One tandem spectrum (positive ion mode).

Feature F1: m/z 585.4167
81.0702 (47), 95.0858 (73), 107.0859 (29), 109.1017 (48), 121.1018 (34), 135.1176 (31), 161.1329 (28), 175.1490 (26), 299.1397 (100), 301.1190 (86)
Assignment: Low-mass fragments fit 161.1329 C12H17+, 135.1176 C10H15+, 121.1018 C9H13+, 109.1017 C8H13+, 107.0859 C8H11+, 95.0858 C7H11+, 81.0702 C6H9+. Formula: undetermined. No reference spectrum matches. RT = 5.6 min

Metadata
Organism: Mus musculus
Mass spectrometer: Q-Exactive
Preparation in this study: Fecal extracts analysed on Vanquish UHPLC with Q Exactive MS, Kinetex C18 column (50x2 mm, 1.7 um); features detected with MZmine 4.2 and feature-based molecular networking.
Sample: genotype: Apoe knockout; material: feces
Title: ApoEKO IHC mousegut
Repository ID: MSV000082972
